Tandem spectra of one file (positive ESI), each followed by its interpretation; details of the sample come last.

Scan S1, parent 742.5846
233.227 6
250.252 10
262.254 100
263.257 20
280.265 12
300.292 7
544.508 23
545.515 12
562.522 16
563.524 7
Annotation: Mass differences fit C6H12O6 to 562.522. The ion is C42H80NO9+. A better scan would help confirm this. It comes off at 630 s.

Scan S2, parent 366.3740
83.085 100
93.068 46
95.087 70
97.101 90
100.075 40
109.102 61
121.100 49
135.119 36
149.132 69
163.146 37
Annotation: The ion is C24H48NO+. A better scan would help confirm this. It comes off at 621 s.

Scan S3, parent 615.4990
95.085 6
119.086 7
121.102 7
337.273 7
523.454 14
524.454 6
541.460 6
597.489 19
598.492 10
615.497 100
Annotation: Mass differences fit H2O to 597.489. C39H67O5+; most likely C39H66O5 as [M+H]+. No structure assigned. Class: Glycerolipids. Confidence 0.92. It comes off at 579 s.

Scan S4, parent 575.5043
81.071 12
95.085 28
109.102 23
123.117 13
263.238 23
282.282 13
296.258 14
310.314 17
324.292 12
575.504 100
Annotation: C37H67O4+; most likely C37H68O5 as [M+H-H2O]+. No structure assigned. It comes off at 633 s.

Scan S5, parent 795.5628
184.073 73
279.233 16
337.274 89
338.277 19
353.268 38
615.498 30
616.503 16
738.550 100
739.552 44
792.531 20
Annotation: Mass differences fit C6H12O6 to 615.498. Best ion formula, uncertain: C44H80N2O8P+. Class: Glycerophospholipids. A better scan would help confirm this. Confidence 0.87. It comes off at 604 s.

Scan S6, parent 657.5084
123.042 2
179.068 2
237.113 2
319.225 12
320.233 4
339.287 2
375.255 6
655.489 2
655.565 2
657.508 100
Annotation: Best ion formula, uncertain: C39H70NaO6+. It comes off at 671 s.

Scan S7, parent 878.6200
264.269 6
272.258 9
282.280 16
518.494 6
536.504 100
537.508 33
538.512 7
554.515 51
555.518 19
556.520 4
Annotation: Mass differences fit C12H20O10 to 554.515. A weak lead: Hex2Cer 34:1;O3, C46H87NO14, [M+H]+. Confidence 0.74. It comes off at 582 s.

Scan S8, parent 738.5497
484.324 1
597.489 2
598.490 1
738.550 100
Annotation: C40H77NNaO9+; most likely C40H77NO9 as [M+Na]+. No structure assigned. This ion alone may not settle the call. Confidence 0.78. It comes off at 604 s.

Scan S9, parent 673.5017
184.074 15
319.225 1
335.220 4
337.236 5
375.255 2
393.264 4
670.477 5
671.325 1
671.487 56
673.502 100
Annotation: Best ion formula, uncertain: C39H70NaO7+. A better scan would help confirm this. It comes off at 604 s.

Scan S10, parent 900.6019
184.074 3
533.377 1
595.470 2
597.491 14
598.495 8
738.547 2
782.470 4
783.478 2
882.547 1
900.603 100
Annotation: Mass differences fit C6H10O5 to 738.547. Best ion formula, uncertain: C46H87NNaO14+. This ion alone may not settle the call. It comes off at 582 s.

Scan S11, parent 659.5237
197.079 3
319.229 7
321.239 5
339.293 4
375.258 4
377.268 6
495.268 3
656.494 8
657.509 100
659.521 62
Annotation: The ion is C39H72NaO6+. A better scan would help confirm this. It comes off at 663 s.

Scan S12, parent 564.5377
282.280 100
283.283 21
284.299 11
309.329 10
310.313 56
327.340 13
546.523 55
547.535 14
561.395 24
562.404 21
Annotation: Fragments: 546.523 C36H68NO2+, 282.280 C18H36NO+. C36H70NO3+; most likely C36H69NO3 as [M+H]+. No structure assigned. It comes off at 673 s.

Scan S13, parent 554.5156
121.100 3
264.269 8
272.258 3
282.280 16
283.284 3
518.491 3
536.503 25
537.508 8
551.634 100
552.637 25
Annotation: Mass differences fit H2O to 536.503. The ion is C34H68NO4+. Much of the strong signal is not assigned to this ion. It comes off at 605 s.

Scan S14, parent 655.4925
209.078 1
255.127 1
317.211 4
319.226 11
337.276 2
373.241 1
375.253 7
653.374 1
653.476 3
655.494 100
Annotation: Main product ions: 375.253 C23H35O4+, 319.226 C20H31O3+, 317.211 C20H29O3+, 209.078 C9H14NaO4+. C39H68NaO6+; most likely C39H68O6 as [M+Na]+. No structure assigned. Confidence 0.71. It comes off at 651 s.

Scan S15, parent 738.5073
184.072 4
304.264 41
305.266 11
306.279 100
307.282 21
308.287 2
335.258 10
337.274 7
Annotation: Assigned ions: 306.279 C20H36NO+, 304.264 C20H34NO+. [M+H]+ of C41H72NO8P; a weak lead is CCC=CCC=CCC=CCCCCCCCC(=O)OCC(O)COP(=O)(O)OCCNC(=O)CCCCCCCC=CCC=CCCCCC or something close to it. Class: Glycerophospholipids. Confidence 0.51. It comes off at 575 s.
Possible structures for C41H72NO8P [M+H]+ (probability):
CCC=CCC=CCC=CCCCCCCCC(=O)OCC(O)COP(=O)(O)OCCNC(=O)CCCCCCCC=CCC=CCCCCC, p=0.51
other, p=0.49

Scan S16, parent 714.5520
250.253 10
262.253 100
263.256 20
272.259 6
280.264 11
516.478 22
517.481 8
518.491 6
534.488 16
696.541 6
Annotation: Mass differences fit C6H12O6 to 534.488. A weak lead: HexCer 34:2;O3, C40H75NO9, [M+H]+. Confidence 0.53. It comes off at 594 s.

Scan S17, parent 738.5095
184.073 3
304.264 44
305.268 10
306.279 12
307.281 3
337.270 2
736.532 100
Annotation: Best ion formula, uncertain: C41H73NO8P+. A better scan would help confirm this. It comes off at 592 s.

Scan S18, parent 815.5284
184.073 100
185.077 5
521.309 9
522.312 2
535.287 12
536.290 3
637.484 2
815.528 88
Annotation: Best ion formula, uncertain: C44H77N2NaO8P+. This ion alone may not settle the call. Confidence 0.68. It comes off at 587 s.

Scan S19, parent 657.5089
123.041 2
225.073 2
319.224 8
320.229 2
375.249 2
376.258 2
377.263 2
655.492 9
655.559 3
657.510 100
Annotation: Best ion formula, uncertain: C39H70NaO6+. A better scan would help confirm this. It comes off at 667 s.

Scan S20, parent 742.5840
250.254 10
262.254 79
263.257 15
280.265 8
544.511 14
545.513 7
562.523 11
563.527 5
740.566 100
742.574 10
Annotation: The ion is C42H80NO9+. It comes off at 626 s.

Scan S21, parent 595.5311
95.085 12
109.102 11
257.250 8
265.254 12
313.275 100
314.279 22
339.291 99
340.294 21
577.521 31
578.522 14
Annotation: The ion is C37H71O5+. It comes off at 657 s.

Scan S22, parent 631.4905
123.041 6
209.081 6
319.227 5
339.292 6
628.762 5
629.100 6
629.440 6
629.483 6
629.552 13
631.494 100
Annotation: The ion is C37H68NaO6+. A better scan would help confirm this. It comes off at 666 s.

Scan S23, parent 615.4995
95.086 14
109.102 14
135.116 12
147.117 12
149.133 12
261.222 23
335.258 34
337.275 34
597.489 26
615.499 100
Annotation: Mass differences fit H2O to 597.489. The ion is C39H67O5+. Class: Glycerolipids. Confidence 1.00. It comes off at 628 s.

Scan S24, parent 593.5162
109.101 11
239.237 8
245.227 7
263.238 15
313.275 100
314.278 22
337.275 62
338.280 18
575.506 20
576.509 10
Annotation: Fragments with one fitting formula: 109.101 C8H13+. It comes off at 669 s.

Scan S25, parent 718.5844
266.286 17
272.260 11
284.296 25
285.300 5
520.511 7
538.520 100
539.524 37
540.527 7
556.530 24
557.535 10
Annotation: Mass differences fit C6H10O5 to 556.530, C6H12O6 to 538.520. Peaks explained: 556.530 C34H70NO4+, 538.520 C34H68NO3+, 284.296 C18H38NO+. Probably HexCer 34:0;O3, C40H79NO9, as [M+H]+. Confidence 0.77. It comes off at 626 s.

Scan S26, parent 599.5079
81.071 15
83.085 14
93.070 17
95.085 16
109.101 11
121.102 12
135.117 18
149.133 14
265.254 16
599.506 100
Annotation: Fragments with one fitting formula: 109.101 C8H13+, 95.085 C7H11+, 93.070 C7H9+. It comes off at 696 s.

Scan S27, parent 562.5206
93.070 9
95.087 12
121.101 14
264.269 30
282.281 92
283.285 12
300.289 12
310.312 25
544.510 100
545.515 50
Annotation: Mass differences fit H2O to 544.510. Best ion formula, uncertain: C36H68NO3+. This ion alone may not settle the call. Confidence 0.67. It comes off at 649 s.

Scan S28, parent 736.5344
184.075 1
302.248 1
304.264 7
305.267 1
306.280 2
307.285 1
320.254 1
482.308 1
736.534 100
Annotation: C40H75NNaO9+; most likely C40H75NO9 as [M+Na]+. No structure assigned. A better scan would help confirm this. Confidence 0.74. It comes off at 595 s.

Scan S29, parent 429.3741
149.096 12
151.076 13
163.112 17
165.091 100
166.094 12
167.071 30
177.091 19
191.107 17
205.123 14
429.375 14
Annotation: Best ion formula, uncertain: C29H49O2+. Confidence 0.58. It comes off at 641 s.
Possible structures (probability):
Cc1c(C)c2c(c(C)c1O)C=CC(C)(CCCC(C)CCCC(C)CCCC(C)C)O2 as [M+H]+, p=0.30
Tocopherylquinone, CC1=C(C)C(=O)C(CCC(C)(O)CCCC(C)CCCC(C)CCCC(C)C)=C(C)C1=O as [M+H-H2O]+, p=0.07
other, p=0.63

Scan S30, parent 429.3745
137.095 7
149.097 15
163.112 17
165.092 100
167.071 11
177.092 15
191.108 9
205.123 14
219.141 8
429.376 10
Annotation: Best ion formula, uncertain: C29H49O2+. A better scan would help confirm this. Confidence 0.85. It comes off at 654 s.

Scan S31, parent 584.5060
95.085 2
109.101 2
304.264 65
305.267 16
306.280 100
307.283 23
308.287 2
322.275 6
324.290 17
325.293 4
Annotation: C38H66NO3+; most likely C38H65NO3 as [M+H]+. No structure assigned. Class: Fatty Acyls. Confidence 0.84. It comes off at 661 s.
Possible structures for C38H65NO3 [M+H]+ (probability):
CCC=CCC=CCC=CCCCCCCCC(=O)NCCOC(=O)CCCCCCCC=CCC=CCCCCC (in silico), p=0.11
other, p=0.89

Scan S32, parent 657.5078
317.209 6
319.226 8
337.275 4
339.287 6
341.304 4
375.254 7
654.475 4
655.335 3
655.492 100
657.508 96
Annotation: The ion is C39H70NaO6+. It comes off at 647 s.

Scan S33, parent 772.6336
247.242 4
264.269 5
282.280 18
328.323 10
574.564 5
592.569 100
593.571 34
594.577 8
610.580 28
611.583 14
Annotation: Mass differences fit C6H10O5 to 610.580, C6H12O6 to 592.569. Fragment formulas: 282.280 C18H36NO+, 264.269 C18H34N+, 247.242 C18H31+. The ion is C44H86NO9+. It comes off at 672 s.

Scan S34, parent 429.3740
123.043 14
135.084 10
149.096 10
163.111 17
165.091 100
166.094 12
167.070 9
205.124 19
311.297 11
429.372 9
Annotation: The ion is C29H49O2+. A better scan would help confirm this. Confidence 0.95. It comes off at 635 s.

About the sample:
Source given for the study: food metagenome
Mass spectrometer: maXis
Preparation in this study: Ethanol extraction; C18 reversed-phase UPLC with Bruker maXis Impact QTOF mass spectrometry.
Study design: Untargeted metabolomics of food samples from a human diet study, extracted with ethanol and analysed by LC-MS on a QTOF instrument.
Extract: ethanol
Material: food
Method: C18 RP-UPLC, Bruker maXis Impact QTOF
Project: ONR - Human Diet - QTOF
Keywords: food
MassIVE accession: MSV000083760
